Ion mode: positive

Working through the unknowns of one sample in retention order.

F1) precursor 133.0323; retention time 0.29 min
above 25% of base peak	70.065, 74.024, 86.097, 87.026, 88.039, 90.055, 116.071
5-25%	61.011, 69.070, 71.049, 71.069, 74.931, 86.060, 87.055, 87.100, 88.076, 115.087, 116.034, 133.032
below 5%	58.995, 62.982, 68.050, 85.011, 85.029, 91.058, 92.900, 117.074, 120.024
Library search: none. Formula: undetermined. Neutral losses: CH2O2 to 87.026. Fragments with one fitting formula: 87.055 C3H7N2O+, 71.049 C4H7O+, 69.070 C5H9+.

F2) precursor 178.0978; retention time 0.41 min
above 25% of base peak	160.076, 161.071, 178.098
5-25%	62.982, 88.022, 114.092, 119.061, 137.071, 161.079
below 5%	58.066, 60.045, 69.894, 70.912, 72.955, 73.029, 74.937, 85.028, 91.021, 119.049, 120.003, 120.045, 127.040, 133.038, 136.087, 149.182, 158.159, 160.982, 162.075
Ion C9H12N3O+, likely [M+H]+ of C9H11N3O; structure open.
Peak formulas, by exact mass: 58.066 = C3H8N+ (C6H4N2O lost) | 60.045 = C2H6NO+ (C7H6N2 lost) | 119.049 = C8H7O+ (CH5N3 lost) | 119.061 = C7H7N2+ (C2H5NO lost) | 120.045 = C7H6NO+ (C2H6N2 lost) | 136.087 = C7H10N3+ (C2H2O lost) | 137.071 = C7H9N2O+ (C2H3N lost) | 161.071 = C9H9N2O+ (NH3 lost) | 178.098 = precursor

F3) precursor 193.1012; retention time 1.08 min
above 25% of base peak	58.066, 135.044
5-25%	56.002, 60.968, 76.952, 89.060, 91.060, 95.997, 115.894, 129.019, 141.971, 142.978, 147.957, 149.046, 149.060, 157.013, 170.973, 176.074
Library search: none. Formula: undetermined. Fragments with one fitting formula: 89.060 C4H9O2+, 58.066 C3H8N+.

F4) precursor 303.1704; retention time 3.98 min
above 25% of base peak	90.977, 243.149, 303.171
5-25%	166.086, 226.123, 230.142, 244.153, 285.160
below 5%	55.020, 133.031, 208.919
Ion C17H23N2O3+, likely [M+H]+ of C17H22N2O3; structure open.
Peak formulas, by exact mass: 166.086 = C9H12NO2+ (C8H11NO lost) | 226.123 = C15H16NO+ (C2H7NO2 lost) | 243.149 = C15H19N2O+ (C2H4O2 lost) | 285.160 = C17H21N2O2+ (H2O lost) | 303.171 = precursor
Possible structures for C17H22N2O3 [M+H]+ (probability): CCC1=C(C)C(=O)NC1=Cc1[nH]c(C)c(CCC(=O)O)c1C (0.29) | something else (0.71)

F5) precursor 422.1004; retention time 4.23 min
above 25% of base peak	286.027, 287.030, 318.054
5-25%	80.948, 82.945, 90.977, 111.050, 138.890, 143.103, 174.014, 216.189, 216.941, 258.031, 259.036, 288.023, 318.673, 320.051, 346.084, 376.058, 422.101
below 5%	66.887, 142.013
[M+H]+ of C20H20ClNO7; best candidate, uncertain: O-Des[2-aminoethyl]-O-carboxymethyl dehydroamlodipine, CCOC(=O)c1c(COCC(=O)O)nc(C)c(C(=O)OC)c1-c1ccccc1Cl. Class: Benzene and substituted derivatives.
Peak formulas, by exact mass: 142.013 = C5H4NO4+ | 258.031 = C14H9ClNO2+ (C6H12O5 lost) | 286.027 = C15H9ClNO3+ (C5H12O4 lost) | 318.054 = C16H13ClNO4+ (C4H8O3 lost) | 346.084 = C18H17ClNO4+ (C2H4O3 lost) | 376.058 = C18H15ClNO6+ (C2H6O lost) | 422.101 = precursor
Possible structures for C20H20ClNO7 [M+H]+ (probability): O-Des[2-aminoethyl]-O-carboxymethyl dehydroamlodipine, CCOC(=O)c1c(COCC(=O)O)nc(C)c(C(=O)OC)c1-c1ccccc1Cl (0.65) | something else (0.35)

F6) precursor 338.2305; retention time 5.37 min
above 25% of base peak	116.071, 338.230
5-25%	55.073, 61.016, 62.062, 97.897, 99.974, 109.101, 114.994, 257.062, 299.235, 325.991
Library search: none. Formula: undetermined. Fragments with one fitting formula: 116.071 C5H10NO2+, 109.101 C8H13+.

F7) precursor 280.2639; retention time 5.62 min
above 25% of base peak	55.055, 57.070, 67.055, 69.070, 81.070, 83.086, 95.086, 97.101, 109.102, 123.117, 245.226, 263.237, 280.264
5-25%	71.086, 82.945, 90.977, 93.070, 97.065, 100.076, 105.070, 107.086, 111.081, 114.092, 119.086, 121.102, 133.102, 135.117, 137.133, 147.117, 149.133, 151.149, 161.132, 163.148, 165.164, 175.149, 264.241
Ion formula C18H34NO+; adduct and structure open. Class: Fatty Acyls.
Peak formulas, by exact mass: 55.055 = C4H7+ | 57.070 = C4H9+ | 67.055 = C5H7+ | 69.070 = C5H9+ | 71.086 = C5H11+ | 81.070 = C6H9+ (C12H25NO lost) | 83.086 = C6H11+ (C12H23NO lost) | 93.070 = C7H9+ (C11H25NO lost) | 95.086 = C7H11+ (C11H23NO lost) | 97.065 = C6H9O+ (C12H25N lost) | 97.101 = C7H13+ (C11H21NO lost) | 100.076 = C5H10NO+ (C13H24 lost) | 105.070 = C8H9+ (C10H25NO lost) | 107.086 = C8H11+ (C10H23NO lost) | 109.102 = C8H13+ (C10H21NO lost) | 111.081 = C7H11O+ (C11H23N lost) | 114.092 = C6H12NO+ (C12H22 lost) | 119.086 = C9H11+ (C9H23NO lost) | 121.102 = C9H13+ (C9H21NO lost) | 123.117 = C9H15+ (C9H19NO lost) | 133.102 = C10H13+ (C8H21NO lost) | 135.117 = C10H15+ (C8H19NO lost) | 137.133 = C10H17+ (C8H17NO lost) | 147.117 = C11H15+ (C7H19NO lost) | 149.133 = C11H17+ (C7H17NO lost) | 151.149 = C11H19+ (C7H15NO lost) | 163.148 = C12H19+ (C6H15NO lost) | 165.164 = C12H21+ (C6H13NO lost) | 245.226 = C18H29+ (H2O + NH3 lost) | 263.237 = C18H31O+ (NH3 lost) | 280.264 = precursor
